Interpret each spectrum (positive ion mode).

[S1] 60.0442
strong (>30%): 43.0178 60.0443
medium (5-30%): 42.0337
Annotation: Composition C2H6NO+; not identified further. Confidence 0.99. tR 1120 s. Collision energy 50.
Peak formulas, by exact mass: 42.0337 C2H4N+ loss of H2O; 43.0178 C2H3O+ loss of NH3; 60.0443 precursor

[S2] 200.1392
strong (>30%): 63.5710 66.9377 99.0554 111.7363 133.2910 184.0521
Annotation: Ion formula probably C9H18N3O2+. Some main peaks are unassigned, so the spectrum may be mixed. tR 1118 s. Collision energy 50.

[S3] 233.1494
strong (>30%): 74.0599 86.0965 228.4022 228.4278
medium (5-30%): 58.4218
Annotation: Ion C10H21N2O4+, likely [M+H]+ of C10H20N2O4; structure open. Class: Carboxylic acids and derivatives. Confidence 1.00. tR 1120 s. Collision energy 50.
Peak formulas, by exact mass: 74.0599 C3H8NO+; 86.0965 C5H12N+
Possible structures for C10H20N2O4 [M+H]+ (probability): Threonylleucine, CC(C)CC(NC(=O)C(N)C(C)O)C(=O)O: 0.11; Thr-Ile, CCC(C)C(NC(=O)C(N)C(C)O)C(=O)O: 0.05; not listed: 0.84

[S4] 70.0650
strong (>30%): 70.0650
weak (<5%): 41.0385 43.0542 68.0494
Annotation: Composition C4H8N+; not identified further. Confidence 0.99. tR 1118 s. Collision energy 50.
Peak formulas, by exact mass: 41.0385 C3H5+ loss of CH3N; 43.0542 C3H7+ loss of HCN; 70.0650 precursor

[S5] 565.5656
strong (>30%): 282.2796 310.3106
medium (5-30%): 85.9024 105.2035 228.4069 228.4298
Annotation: Ion formula probably C36H73N2O2+. Confidence 0.60. tR 1119 s. Collision energy 50.
Peak formulas, by exact mass: 282.2796 C18H36NO+; 310.3106 C20H40NO+
Possible structures for C36H72N2O2 [M+H]+ (probability): N-[2-(hexadecanoylamino)ethyl]octadecanamide, CCCCCCCCCCCCCCCCCC(=O)NCCNC(=O)CCCCCCCCCCCCCCC: 0.37; not listed: 0.63

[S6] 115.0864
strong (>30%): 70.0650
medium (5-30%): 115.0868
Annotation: Composition C5H11N2O+; not identified further. Class: Carboxylic acids and derivatives. A better scan would help confirm this. Confidence 0.98. tR 1120 s. Collision energy 50.
Peak formulas, by exact mass: 70.0650 C4H8N+ loss of CH3NO; 115.0868 precursor
Possible structures (probability): Ornithine, NCCCC(N)C(=O)O as [M+H-H2O]+: 0.30; prolinamide, NC(=O)C1CCCN1 as [M+H]+: 0.06; 3-aminopiperidin-2-one, NC1CCCNC1=O as [M+H]+: 0.04; not listed: 0.60

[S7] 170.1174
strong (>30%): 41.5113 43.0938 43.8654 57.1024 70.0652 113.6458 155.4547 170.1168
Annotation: Composition C9H16NO2+; not identified further. A better scan would help confirm this. Some main peaks are unassigned, so the spectrum may be mixed. tR 1115 s. Collision energy 50.

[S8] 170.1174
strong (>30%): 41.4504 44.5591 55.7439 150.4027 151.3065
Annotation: Composition C9H16NO2+; not identified further. A better scan would help confirm this. Some main peaks are unassigned, so the spectrum may be mixed. tR 1121 s. Collision energy 50.

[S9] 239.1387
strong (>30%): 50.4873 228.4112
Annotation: Ion formula probably C12H19N2O3+. A better scan would help confirm this. Some main peaks are unassigned, so the spectrum may be mixed. tR 1114 s. Collision energy 50.

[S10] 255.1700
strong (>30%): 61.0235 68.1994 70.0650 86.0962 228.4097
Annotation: Ion formula probably C13H23N2O3+. Some main peaks are unassigned, so the spectrum may be mixed. tR 1120 s. Collision energy 50.

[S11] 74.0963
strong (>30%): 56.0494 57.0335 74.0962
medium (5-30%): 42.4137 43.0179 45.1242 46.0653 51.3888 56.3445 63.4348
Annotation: Ion formula probably C4H12N+. The spectrum may be mixed. tR 1119 s. Collision energy 50.

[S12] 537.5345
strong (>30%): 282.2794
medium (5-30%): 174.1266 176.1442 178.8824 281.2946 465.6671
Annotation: Ion formula probably C34H69N2O2+. Confidence 0.85. tR 1119 s. Collision energy 50.
Peak formulas, by exact mass: 174.1266 C12H16N+; 176.1442 C12H18N+; 281.2946 C18H37N2+; 282.2794 C18H36NO+
Possible structures for C34H68N2O2 [M+H]+ (probability): N-[2-(hexadecanoylamino)ethyl]hexadecanamide, CCCCCCCCCCCCCCCC(=O)NCCNC(=O)CCCCCCCCCCCCCCC: 0.46; 2-hexyl-N-[2-(2-hexyldecanoylamino)ethyl]decanamide, CCCCCCCCC(CCCCCC)C(=O)NCCNC(=O)C(CCCCCC)CCCCCCCC: 0.05; not listed: 0.49

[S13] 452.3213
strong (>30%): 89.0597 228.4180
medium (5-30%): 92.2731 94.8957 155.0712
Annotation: Ion formula probably C22H46NO8+. Some main peaks are unassigned, so the spectrum may be mixed. tR 1119 s. Collision energy 50.

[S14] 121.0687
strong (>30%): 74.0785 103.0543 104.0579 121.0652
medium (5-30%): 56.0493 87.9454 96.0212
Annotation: Composition C4H10NO3+; not identified further. The selected precursor is its M+1 isotope peak. The spectrum may be mixed. tR 1120 s. Collision energy 50.

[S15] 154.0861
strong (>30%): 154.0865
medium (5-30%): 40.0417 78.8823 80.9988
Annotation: Ion formula probably C8H12NO2+. tR 1117 s. Collision energy 50.

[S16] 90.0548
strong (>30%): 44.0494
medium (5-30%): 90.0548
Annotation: Ion C3H8NO2+, likely [M+H]+ of C3H7NO2; structure open. A better scan would help confirm this. Confidence 0.71. tR 1118 s. Collision energy 50.
Peak formulas, by exact mass: 44.0494 C2H6N+ loss of CH2O2; 90.0548 precursor
Possible structures for C3H7NO2 [M+H]+ (probability): Alanine, CC(N)C(=O)O: 0.30; not listed: 0.70

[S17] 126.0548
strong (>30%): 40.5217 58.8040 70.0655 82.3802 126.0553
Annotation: Composition C6H8NO2+; not identified further. A better scan would help confirm this. tR 1117 s. Collision energy 50.

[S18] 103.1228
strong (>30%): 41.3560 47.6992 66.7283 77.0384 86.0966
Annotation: [M+H]+ of C5H14N2, probably Cadaverine, NCCCCCN. tR 1120 s. Collision energy 50.

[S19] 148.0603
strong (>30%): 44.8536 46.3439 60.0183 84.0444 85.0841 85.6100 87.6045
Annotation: Ion C5H10NO4+, likely [M+H]+ of C5H9NO4; structure open. Some main peaks are unassigned, so the spectrum may be mixed. The spectrum may be mixed. tR 1119 s. Collision energy 50.

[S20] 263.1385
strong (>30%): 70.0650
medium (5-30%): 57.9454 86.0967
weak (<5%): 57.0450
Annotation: Ion formula probably C14H19N2O3+. Confidence 0.52. tR 1115 s. Collision energy 50.
Peak formulas, by exact mass: 57.0450 C2H5N2+; 70.0650 C4H8N+; 86.0967 C5H12N+
Possible structures for C14H18N2O3 [M+H]+ (probability): Prolylyphenylalanine, O=C(O)C(Cc1ccccc1)NC(=O)C1CCCN1: 0.24; not listed: 0.76

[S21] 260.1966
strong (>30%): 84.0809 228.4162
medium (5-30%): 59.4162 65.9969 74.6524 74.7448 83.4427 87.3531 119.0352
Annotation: Ion formula probably C12H26N3O3+. tR 1117 s. Collision energy 50.

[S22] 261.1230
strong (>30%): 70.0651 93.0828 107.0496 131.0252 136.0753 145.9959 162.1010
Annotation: [M+H]+ of C14H16N2O3; a weak lead is cyclo(tyrosyl-prolyl), O=C1NC(Cc2ccc(O)cc2)C(=O)N2CCCC12 or something close to it. Class: Carboxylic acids and derivatives. Confidence 0.63. tR 1119 s. Collision energy 50.
Peak formulas, by exact mass: 70.0651 C4H8N+; 107.0496 C7H7O+; 136.0753 C8H10NO+
Possible structures for C14H16N2O3 [M+H]+ (probability): cyclo(tyrosyl-prolyl), O=C1NC(Cc2ccc(O)cc2)C(=O)N2CCCC12: 0.63; not listed: 0.37

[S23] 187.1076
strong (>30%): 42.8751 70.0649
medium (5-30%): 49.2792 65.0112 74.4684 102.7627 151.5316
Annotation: Composition C8H15N2O3+; not identified further. A better scan would help confirm this. Some main peaks are unassigned, so the spectrum may be mixed. tR 1117 s. Collision energy 50.

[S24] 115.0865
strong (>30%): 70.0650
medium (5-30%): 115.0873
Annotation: Ion C5H11N2O+, likely [M+H]+ of C5H10N2O; structure open. Class: Carboxylic acids and derivatives. Confidence 0.83. tR 1116 s. Collision energy 50.
Peak formulas, by exact mass: 70.0650 C4H8N+ loss of CH3NO; 115.0873 precursor
Possible structures for C5H10N2O [M+H]+ (probability): prolinamide, NC(=O)C1CCCN1: 0.32; 3-aminopiperidin-2-one, NC1CCCNC1=O: 0.03; not listed: 0.65

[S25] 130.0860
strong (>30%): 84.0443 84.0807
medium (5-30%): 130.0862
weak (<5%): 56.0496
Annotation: Tentatively Pipecolic acid, O=C(O)C1CCCCN1 (C6H11NO2, [M+H]+). Class: Carboxylic acids and derivatives. Confidence 0.70. tR 1116 s. Collision energy 50.
Peak formulas, by exact mass: 56.0496 C3H6N+ loss of C3H6O2; 84.0443 C4H6NO+ loss of C2H6O; 84.0807 C5H10N+ loss of CH2O2; 130.0862 precursor
Possible structures for C6H11NO2 [M+H]+ (probability): Pipecolic acid, O=C(O)C1CCCCN1: 0.70; not listed: 0.30

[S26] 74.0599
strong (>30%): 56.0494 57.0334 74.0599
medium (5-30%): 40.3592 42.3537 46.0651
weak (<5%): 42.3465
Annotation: Ion C3H8NO+, likely [M+H]+ of C3H7NO; structure open. Confidence 0.89. tR 1117 s. Collision energy 50.
Peak formulas, by exact mass: 46.0651 C2H8N+ loss of CO; 56.0494 C3H6N+ loss of H2O; 57.0334 C3H5O+ loss of NH3; 74.0599 precursor
Possible structures for C3H7NO [M+H]+ (probability): Aminoacetone, CC(=O)CN: 0.39; Propanamide, CCC(N)=O: 0.09; 2-aminoprop-2-en-1-ol, C=C(N)CO: 0.03; not listed: 0.49

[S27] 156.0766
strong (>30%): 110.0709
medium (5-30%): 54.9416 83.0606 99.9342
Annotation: Ion C6H10N3O2+, likely [M+H]+ of C6H9N3O2; structure open. Class: Carboxylic acids and derivatives. Confidence 0.83. tR 1120 s. Collision energy 50.
Peak formulas, by exact mass: 83.0606 C4H7N2+ loss of C2H3NO2; 110.0709 C5H8N3+ loss of CH2O2
Possible structures for C6H9N3O2 [M+H]+ (probability): histidine, NC(Cc1c[nH]cn1)C(=O)O: 0.43; not listed: 0.57

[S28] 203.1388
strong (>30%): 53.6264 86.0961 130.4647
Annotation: Composition C9H19N2O3+; not identified further. A better scan would help confirm this. Some main peaks are unassigned, so the spectrum may be mixed. tR 1119 s. Collision energy 50.

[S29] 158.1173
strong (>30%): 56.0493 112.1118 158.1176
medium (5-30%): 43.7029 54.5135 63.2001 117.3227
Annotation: Composition C8H16NO2+; not identified further. Class: Carboxylic acids and derivatives. A better scan would help confirm this. Confidence 0.98. tR 1116 s. Collision energy 50.
Peak formulas, by exact mass: 56.0493 C3H6N+; 112.1118 C7H14N+ loss of CH2O2; 158.1176 precursor

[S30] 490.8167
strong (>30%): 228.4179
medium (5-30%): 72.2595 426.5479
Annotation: Likely inorganic or metal-containing ion. A better scan would help confirm this. Confidence 0.78. tR 1118 s. Collision energy 50.

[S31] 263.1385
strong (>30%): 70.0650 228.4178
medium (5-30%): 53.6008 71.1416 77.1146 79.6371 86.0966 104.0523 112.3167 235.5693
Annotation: Ion C14H19N2O3+, likely [M+H]+ of C14H18N2O3; structure open. A better scan would help confirm this. Confidence 0.91. tR 1120 s. Collision energy 50.
Peak formulas, by exact mass: 70.0650 C4H8N+; 86.0966 C5H12N+
Possible structures for C14H18N2O3 [M+H]+ (probability): Prolylyphenylalanine, O=C(O)C(Cc1ccccc1)NC(=O)C1CCCN1: 0.29; not listed: 0.71

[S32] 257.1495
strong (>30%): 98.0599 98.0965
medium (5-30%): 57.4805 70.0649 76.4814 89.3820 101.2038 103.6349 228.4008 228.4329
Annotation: Ion C12H21N2O4+, likely [M+H]+ of C12H20N2O4; structure open. Class: Carboxylic acids and derivatives. Confidence 0.75. tR 1121 s. Collision energy 50.
Peak formulas, by exact mass: 70.0649 C4H8N+; 98.0599 C5H8NO+; 98.0965 C6H12N+
Possible structures for C12H20N2O4 [M+H]+ (probability): CCC(C)C(NC(=O)CN1CCCC1=O)C(=O)O: 0.10; CC(C)CC(NC(=O)C1CCCN1C=O)C(=O)O (in silico): 0.06; CCC(C)C(NC(=O)C1CCCN1C=O)C(=O)O (in silico): 0.05; CC(C)CC(NC(=O)CN1CCCC1=O)C(=O)O: 0.03; not listed: 0.76

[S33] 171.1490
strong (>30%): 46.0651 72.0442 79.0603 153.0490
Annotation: Ion C9H19N2O+, likely [M+H]+ of C9H18N2O; structure open. Confidence 0.78. tR 1116 s. Collision energy 50.
Peak formulas, by exact mass: 46.0651 C2H8N+; 72.0442 C3H6NO+ loss of C6H13N

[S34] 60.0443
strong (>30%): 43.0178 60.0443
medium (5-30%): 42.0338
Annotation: Composition C2H6NO+; not identified further. Class: Carboximidic acids and derivatives. May be an in-source fragment. Confidence 1.00. tR 1116 s. Collision energy 50.
Peak formulas, by exact mass: 42.0338 C2H4N+ loss of H2O; 43.0178 C2H3O+ loss of NH3; 60.0443 precursor

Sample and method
Organism: Escherichia coli
MS platform: Thermo Orbitrap Exploris 240
Sample: material: culture supernatant; time: 0 h; dose: 4x MIC; strain: clinical isolate
Dataset: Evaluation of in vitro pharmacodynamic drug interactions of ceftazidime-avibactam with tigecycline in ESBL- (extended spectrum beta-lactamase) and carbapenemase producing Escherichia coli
